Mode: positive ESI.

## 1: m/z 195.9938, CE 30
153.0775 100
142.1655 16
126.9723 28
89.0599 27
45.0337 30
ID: No confident formula. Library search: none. Observed at 4.4 min.

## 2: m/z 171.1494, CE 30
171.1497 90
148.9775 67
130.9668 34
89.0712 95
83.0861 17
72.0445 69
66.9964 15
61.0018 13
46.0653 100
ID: Likely 3-Cyclohexyl-1,1-dimethylurea, CN(C)C(=O)NC1CCCCC1 (C9H18N2O, [M+H]+). Estimated probability 0.87. Observed at 4.4 min.
Annotated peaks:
- 46.0653 = C2H8N+
- 72.0445 = C3H6NO+ loss of C6H13N
- 83.0861 = C6H11+ from *C1CCCCC1
- 89.0712 = C3H9N2O+ loss of C6H10
- 171.1497 = C9H19N2O+ precursor
Candidates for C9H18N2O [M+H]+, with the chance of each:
- 3-Cyclohexyl-1,1-dimethylurea, CN(C)C(=O)NC1CCCCC1, p=0.87
- not listed, p=0.13

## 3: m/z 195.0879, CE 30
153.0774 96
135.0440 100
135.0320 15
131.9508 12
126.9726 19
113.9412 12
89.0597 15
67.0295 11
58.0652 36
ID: Composition C8H11N4O2+; not identified further. Estimated probability 0.93. The spectrum may be mixed. Observed at 4.4 min.
Annotated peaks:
- 58.0652 = C3H8N+
- 67.0295 = C3H3N2+
- 135.0320 = C7H5NO2+•
- 153.0774 = C6H9N4O+ loss of C2H2O

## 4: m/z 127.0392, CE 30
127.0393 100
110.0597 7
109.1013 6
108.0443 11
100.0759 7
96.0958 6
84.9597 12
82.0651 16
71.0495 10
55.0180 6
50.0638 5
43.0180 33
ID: Composition C6H7O3+; not identified further. Observed at 4.4 min.

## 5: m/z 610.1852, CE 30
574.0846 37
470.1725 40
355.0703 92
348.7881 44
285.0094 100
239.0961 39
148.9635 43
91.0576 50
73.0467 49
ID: Reads as siloxane background ion. Estimated probability 0.95. Observed at 4.4 min.

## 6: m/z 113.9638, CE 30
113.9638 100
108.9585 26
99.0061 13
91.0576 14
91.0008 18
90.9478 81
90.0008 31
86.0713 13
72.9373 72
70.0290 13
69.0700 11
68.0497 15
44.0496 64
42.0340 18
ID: Reads as iron adduct ion (FeC2H4NO+). Estimated probability 0.97. Observed at 4.4 min.

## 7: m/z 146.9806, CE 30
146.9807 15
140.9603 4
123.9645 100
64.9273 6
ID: Reads as inorganic or metal-containing ion. This scan alone may not settle the call. Estimated probability 0.78. Observed at 4.4 min.

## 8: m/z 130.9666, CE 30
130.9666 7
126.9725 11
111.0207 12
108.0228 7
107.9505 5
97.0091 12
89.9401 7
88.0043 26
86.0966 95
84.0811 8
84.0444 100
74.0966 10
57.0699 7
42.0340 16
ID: No confident formula. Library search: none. Observed at 4.4 min.

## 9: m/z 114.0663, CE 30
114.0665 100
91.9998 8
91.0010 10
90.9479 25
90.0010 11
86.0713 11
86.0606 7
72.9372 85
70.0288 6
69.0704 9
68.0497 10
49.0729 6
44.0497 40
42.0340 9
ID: Best ion formula, uncertain: C4H8N3O+. The call may need more than this one scan. The spectrum may be mixed. Observed at 4.4 min.

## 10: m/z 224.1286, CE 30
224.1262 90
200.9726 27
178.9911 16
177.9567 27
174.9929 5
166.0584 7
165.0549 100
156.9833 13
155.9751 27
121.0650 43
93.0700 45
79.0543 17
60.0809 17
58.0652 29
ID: Losses from the precursor: C3H9N to 165.0549. Candidate ion formulas, none certain: C12H18NO3+ (score 0.51, explains 49%). The first would be C12H17NO3 as [M+H]+. If C12H18NO3+: main product ions: 165.0549 C9H9O3+, 121.0650 C8H9O+, 93.0700 C7H9+, 79.0543 C6H7+, 60.0809 C3H10N+, 58.0652 C3H8N+. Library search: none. Observed at 4.4 min.

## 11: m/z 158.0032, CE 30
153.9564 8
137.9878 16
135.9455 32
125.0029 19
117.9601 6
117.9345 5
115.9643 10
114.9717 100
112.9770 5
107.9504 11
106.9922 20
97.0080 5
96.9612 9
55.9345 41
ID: Reads as inorganic or metal-containing ion. Estimated probability 0.80. Observed at 4.4 min.

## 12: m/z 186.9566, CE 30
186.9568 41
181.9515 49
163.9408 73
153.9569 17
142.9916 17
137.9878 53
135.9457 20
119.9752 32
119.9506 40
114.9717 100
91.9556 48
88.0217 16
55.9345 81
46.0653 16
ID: Reads as inorganic or metal-containing ion. Estimated probability 0.80. Observed at 4.4 min.

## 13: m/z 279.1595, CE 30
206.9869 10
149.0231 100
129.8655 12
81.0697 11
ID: Ion C16H23O4+, likely [M+H]+ of C16H22O4; structure open. Likely class: Benzene and substituted derivatives. Estimated probability 0.89. Observed at 4.4 min.
Annotated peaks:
- 81.0697 = C6H9+
- 149.0231 = C8H5O3+
Candidates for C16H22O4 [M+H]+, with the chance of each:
- Dibutyl phthalate, CCCCOC(=O)c1ccccc1C(=O)OCCCC, p=0.30
- Diisobutyl phthalate, CC(C)COC(=O)c1ccccc1C(=O)OCC(C)C, p=0.04
- Octyl hydrogen phthalate, CCCCCCCCOC(=O)c1ccccc1C(=O)O, p=0.04
- not listed, p=0.62

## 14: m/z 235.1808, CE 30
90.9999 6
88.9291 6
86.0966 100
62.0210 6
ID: Ion C14H23N2O+, likely [M+H]+ of C14H22N2O; structure open. Estimated probability 0.85. Observed at 4.4 min.
Annotated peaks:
- 86.0966 = C5H12N+

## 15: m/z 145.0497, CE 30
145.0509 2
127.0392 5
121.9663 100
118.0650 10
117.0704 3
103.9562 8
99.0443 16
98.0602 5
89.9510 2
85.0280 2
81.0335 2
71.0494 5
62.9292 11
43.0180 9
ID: Composition C6H9O4+; not identified further. Much of the strong signal is not assigned to this ion. The spectrum may be mixed. Observed at 4.4 min.

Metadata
Sample origin: Staphylococcus xylosus
Mass spectrometer: Thermo Orbitrap Exploris 120
Study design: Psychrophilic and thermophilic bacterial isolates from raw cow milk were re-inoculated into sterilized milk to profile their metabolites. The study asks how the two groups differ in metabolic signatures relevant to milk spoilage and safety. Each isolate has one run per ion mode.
Group: psychrophile
Material: sterilized milk culture
Strain: isolate E63
Method: positive ion mode
Treatment: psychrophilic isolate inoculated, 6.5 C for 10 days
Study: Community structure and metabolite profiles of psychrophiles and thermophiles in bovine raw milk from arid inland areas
